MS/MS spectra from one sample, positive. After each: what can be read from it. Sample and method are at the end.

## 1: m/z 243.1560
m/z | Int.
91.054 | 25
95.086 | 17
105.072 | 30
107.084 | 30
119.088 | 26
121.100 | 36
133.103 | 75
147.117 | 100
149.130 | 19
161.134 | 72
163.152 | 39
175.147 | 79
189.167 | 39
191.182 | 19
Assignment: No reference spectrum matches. Formula: undetermined. Retention time: 6.4 min.

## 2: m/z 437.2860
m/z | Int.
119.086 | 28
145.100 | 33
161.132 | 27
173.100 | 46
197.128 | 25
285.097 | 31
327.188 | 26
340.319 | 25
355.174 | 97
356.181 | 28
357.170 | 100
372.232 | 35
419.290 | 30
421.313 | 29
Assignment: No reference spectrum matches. Formula: undetermined. Low-mass fragments fit 161.132 C12H17+, 119.086 C9H11+. Retention time: 6.4 min.

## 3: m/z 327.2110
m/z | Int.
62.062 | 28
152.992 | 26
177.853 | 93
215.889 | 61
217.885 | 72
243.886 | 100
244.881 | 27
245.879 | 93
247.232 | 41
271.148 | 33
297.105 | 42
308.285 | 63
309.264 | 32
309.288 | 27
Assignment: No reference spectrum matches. Formula: undetermined. Neutral losses: C4H8 to 271.148. Retention time: 6.4 min.

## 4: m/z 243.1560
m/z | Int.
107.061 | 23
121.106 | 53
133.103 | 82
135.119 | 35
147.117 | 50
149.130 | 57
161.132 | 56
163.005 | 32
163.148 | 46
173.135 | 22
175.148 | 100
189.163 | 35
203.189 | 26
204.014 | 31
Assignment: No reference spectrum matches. Formula: undetermined. Retention time: 6.4 min.

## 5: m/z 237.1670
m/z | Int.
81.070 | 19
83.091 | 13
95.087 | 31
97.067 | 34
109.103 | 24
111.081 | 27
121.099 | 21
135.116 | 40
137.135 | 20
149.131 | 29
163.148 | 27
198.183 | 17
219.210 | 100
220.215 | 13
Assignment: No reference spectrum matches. Formula: undetermined. Low-mass fragments fit 81.070 C6H9+. Retention time: 6.5 min.

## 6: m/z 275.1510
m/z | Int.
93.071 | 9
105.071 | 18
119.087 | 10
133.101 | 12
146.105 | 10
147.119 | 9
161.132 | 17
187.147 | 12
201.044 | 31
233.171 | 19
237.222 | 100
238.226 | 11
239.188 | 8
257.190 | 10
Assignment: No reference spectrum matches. Formula: undetermined. Low-mass fragments fit 133.101 C10H13+. Retention time: 6.5 min.

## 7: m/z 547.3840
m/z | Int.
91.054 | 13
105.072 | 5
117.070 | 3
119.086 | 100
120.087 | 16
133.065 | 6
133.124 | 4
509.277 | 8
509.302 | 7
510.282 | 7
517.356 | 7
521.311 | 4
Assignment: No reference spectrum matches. Formula: undetermined. Low-mass fragments fit 119.086 C9H11+, 91.054 C7H7+. Retention time: 6.5 min.

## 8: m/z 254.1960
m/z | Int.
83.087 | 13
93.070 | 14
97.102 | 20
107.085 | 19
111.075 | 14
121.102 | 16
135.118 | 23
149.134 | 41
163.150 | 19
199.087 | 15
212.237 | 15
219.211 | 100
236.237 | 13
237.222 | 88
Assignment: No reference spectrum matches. Formula: undetermined. Low-mass fragments fit 135.118 C10H15+, 121.102 C9H13+, 97.102 C7H13+. Retention time: 6.5 min.

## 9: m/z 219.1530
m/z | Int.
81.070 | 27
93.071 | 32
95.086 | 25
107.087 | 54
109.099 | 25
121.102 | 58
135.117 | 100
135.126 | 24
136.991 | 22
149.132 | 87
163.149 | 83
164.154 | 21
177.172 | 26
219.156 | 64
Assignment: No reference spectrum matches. Formula: undetermined. Retention time: 6.5 min.

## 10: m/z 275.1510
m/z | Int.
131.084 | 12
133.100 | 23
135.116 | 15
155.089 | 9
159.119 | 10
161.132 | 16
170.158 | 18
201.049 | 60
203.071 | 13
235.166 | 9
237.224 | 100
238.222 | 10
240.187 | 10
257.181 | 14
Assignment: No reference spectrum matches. Formula: undetermined. Low-mass fragments fit 135.116 C10H15+. Retention time: 6.5 min.

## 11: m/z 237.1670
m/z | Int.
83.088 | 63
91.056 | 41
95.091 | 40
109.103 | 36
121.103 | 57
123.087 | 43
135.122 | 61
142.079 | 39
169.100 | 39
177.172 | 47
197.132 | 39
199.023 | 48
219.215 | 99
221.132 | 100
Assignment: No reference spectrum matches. Formula: undetermined. Retention time: 6.5 min.

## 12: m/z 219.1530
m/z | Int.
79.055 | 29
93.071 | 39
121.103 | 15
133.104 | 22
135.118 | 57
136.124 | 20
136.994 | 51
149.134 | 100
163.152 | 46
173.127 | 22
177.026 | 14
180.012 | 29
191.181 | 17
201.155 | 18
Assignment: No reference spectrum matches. Formula: undetermined. Retention time: 6.5 min.

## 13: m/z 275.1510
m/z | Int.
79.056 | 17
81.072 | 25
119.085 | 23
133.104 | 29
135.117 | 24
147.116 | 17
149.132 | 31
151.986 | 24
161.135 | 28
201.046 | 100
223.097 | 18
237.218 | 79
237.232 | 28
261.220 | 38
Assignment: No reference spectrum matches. Formula: undetermined. Low-mass fragments fit 149.132 C11H17+, 135.117 C10H15+, 119.085 C9H11+. Retention time: 6.5 min.

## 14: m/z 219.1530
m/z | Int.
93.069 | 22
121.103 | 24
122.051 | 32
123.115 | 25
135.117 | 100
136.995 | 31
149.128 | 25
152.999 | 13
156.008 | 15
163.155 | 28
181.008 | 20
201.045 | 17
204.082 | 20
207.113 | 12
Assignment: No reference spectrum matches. Formula: undetermined. Retention time: 6.5 min.

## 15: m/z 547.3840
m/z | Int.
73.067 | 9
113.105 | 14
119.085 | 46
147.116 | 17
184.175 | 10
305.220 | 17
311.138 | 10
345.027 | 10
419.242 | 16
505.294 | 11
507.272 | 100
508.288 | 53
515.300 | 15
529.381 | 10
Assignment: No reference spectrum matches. Formula: undetermined. Low-mass fragments fit 147.116 C11H15+, 119.085 C9H11+. Retention time: 6.5 min.

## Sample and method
Sample origin: Lecanicillium psalliotae
Acquired on: Xevo TQ MS
Medium: oats
Strain: H35
Study: L psaliote H35 pure compared on three substrates
Accession: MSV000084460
